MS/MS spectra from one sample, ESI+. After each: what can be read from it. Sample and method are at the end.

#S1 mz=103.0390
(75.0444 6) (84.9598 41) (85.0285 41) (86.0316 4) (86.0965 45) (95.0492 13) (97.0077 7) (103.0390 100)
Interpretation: Precursor loses H2O to 85.0285, CO to 75.0444. By mass alone: 85.0285 C4H5O2+, 75.0444 C3H7O2+. No confident formula. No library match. Retention time: 3.4 min.

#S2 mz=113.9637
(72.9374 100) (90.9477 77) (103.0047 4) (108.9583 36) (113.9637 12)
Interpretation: Likely iron adduct ion: FeC2H4NO+. (p = 0.97). Retention time: 3.5 min.

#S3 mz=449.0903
(126.0550 2) (226.0454 2) (229.0320 12) [C7H10NaO7+] (243.0475 14) [C8H12NaO7+] (285.0579 4) [C10H14NaO8+ loss of C5H8O6] (299.0726 2) [C11H16NaO8+ loss of C4H6O6] (375.0537 9) [C12H16NaO12+ loss of C3H6O2] (389.0692 9) [C13H18NaO12+ loss of C2H4O2] (431.0789 4) [C15H20NaO13+ loss of H2O] (449.0908 100) [C15H22NaO14+ (precursor)]
Interpretation: Tentative composition C15H22NaO14+. (p = 0.70). Retention time: 3.5 min.

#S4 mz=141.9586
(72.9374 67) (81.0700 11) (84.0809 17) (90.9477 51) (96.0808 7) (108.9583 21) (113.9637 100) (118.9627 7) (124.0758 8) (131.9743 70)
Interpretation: Likely inorganic or metal-containing ion. (p = 0.80). Retention time: 3.6 min.

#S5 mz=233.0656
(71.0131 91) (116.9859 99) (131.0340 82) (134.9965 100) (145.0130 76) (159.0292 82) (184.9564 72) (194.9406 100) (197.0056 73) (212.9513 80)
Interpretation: Composition C9H13O7+; not identified further. This scan alone may not settle the call. Much of the strong signal is not assigned to this ion. Retention time: 3.6 min.

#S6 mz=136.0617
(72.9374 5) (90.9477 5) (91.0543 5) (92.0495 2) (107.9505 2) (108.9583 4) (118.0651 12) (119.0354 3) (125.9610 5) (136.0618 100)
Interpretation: Tentative composition C5H6N5+. Retention time: 3.6 min.

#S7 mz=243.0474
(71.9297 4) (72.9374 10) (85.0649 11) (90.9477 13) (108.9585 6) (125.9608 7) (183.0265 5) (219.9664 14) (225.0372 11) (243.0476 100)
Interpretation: Tentative composition C8H12NaO7+. This scan alone may not settle the call. Retention time: 3.7 min.

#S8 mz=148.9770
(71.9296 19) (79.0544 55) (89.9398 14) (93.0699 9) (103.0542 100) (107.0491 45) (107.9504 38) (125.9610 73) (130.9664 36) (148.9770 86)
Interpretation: Likely iron adduct ion: FeC2H7NO3+. (p = 0.97). Retention time: 3.7 min.

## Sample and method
Organism or sample type: Solanum lycopersicum
Acquired on: Q Exactive
Preparation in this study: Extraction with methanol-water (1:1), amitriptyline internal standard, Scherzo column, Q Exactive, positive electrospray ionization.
Extract: methanol-water (1:1)
Method: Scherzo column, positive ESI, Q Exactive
Time: 2 days post planting
Material: Seedling
Dataset: Tomato Endophyte Positive Mode
Accession: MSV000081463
